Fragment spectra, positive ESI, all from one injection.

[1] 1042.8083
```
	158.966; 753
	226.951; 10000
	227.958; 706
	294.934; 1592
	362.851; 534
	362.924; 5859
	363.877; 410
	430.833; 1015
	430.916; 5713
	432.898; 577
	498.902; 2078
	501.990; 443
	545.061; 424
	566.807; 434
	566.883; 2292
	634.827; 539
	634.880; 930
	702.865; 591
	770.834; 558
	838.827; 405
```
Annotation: Reads as salt cluster ion (C15H11O26F6Na14+). (p = 0.94). It comes off at 11.3 min.

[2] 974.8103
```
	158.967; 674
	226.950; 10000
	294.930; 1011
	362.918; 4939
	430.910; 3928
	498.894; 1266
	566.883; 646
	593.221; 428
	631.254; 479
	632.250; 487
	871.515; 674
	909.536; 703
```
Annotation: Ion formula probably C63H108NO6+. This scan alone may not settle the call. Much of the strong signal is not assigned to this ion. It comes off at 11.4 min.

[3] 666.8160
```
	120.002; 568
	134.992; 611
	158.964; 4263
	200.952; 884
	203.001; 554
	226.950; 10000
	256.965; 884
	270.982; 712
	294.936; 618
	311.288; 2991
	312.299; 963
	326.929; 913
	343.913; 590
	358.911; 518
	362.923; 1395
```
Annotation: Reads as inorganic or metal-containing ion. (p = 0.80). It comes off at 11.4 min.

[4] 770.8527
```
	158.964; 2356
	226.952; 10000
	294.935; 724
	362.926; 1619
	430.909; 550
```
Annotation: Reads as salt cluster ion (C11H7O18F6Na10+). (p = 0.90). It comes off at 11.5 min.

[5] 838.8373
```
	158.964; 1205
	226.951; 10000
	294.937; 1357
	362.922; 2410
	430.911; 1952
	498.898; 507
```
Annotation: Reads as salt cluster ion (C12H8O20F6Na11+). (p = 0.89). It comes off at 11.5 min.

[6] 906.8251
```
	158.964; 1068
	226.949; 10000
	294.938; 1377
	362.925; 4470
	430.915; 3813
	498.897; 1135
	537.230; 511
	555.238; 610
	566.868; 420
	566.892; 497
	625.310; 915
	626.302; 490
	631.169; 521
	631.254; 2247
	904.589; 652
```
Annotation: Reads as salt cluster ion (C13H13O26Na14+). (p = 0.90). It comes off at 11.5 min.

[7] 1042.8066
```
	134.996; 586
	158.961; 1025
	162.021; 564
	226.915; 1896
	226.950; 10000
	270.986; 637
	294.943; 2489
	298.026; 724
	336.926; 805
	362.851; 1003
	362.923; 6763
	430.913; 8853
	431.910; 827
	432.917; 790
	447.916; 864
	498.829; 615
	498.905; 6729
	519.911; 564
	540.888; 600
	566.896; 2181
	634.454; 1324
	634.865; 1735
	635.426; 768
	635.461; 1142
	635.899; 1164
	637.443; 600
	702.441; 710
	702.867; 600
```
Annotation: Reads as salt cluster ion (C15H13O28F3Na15+). (p = 0.95). It comes off at 11.8 min.

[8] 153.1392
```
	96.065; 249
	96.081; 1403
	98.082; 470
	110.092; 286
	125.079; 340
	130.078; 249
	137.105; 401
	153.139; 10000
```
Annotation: The ion is C9H17N2+. Class: Azepanes. This scan alone may not settle the call. (p = 0.96). It comes off at 11.8 min.
Peak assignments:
96.081 C6H10N+ loss of C3H7N
153.139 C9H17N2+ precursor

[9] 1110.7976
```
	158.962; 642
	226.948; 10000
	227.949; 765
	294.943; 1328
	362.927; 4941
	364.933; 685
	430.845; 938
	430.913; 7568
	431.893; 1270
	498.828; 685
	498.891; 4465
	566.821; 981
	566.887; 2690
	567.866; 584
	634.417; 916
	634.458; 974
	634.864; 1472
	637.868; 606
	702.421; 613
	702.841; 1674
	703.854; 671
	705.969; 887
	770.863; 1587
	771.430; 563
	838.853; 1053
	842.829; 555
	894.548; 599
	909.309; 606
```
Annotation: Reads as salt cluster ion (C16H12O28F6Na15+). This scan alone may not settle the call. (p = 0.88). It comes off at 11.8 min.

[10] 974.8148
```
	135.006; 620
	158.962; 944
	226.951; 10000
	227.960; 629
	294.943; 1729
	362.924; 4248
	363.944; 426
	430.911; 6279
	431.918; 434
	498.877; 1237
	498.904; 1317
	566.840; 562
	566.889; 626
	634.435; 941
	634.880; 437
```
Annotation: Reads as salt cluster ion (C14H14O28Na15+). (p = 0.65). It comes off at 11.9 min.

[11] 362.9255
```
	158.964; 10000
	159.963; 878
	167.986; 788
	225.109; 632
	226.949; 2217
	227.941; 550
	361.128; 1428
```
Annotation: Reads as inorganic or metal-containing ion. (p = 0.80). It comes off at 12.0 min.

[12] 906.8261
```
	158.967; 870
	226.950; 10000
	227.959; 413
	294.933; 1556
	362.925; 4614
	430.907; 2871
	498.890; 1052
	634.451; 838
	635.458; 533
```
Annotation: Reads as salt cluster ion (C13H13O26Na14+). (p = 0.90). It comes off at 12.0 min.

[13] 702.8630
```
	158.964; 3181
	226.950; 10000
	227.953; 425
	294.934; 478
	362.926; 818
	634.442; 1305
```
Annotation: Reads as salt cluster ion (C7H14O21P2Na9+). This scan alone may not settle the call. (p = 0.79). It comes off at 12.1 min.

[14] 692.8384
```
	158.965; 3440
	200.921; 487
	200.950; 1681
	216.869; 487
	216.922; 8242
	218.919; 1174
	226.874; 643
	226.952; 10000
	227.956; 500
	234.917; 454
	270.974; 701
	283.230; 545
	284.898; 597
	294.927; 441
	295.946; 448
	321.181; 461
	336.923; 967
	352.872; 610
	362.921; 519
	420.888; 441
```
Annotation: Reads as inorganic or metal-containing ion. (p = 0.80). It comes off at 12.1 min.

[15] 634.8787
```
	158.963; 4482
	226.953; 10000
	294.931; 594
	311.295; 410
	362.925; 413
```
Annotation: Reads as inorganic or metal-containing ion. (p = 0.80). It comes off at 12.1 min.

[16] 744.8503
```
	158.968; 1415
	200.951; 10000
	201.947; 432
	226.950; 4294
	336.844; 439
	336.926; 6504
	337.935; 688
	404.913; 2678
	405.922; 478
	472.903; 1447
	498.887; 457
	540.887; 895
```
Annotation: Reads as salt cluster ion (C8H13O22PNa11+). (p = 0.62). It comes off at 12.2 min.

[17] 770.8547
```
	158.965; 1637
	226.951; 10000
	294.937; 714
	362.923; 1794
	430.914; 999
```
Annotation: Reads as salt cluster ion (C11H7O18F6Na10+). This scan alone may not settle the call. (p = 0.88). It comes off at 12.2 min.

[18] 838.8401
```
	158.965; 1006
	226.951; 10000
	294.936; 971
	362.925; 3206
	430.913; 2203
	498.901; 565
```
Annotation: Reads as salt cluster ion (C12H8O20F6Na11+). (p = 0.89). It comes off at 12.2 min.

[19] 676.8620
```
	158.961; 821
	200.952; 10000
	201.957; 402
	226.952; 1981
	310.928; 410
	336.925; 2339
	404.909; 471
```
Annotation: Reads as inorganic or metal-containing ion. (p = 0.80). It comes off at 12.3 min.

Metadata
Source given for the study: animalia
MS platform: maXis
Preparation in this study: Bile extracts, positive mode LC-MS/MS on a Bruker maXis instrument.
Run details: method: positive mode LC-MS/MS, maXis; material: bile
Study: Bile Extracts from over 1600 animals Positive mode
Tags: Bile Acids, Animals, Bile Salts
Accession: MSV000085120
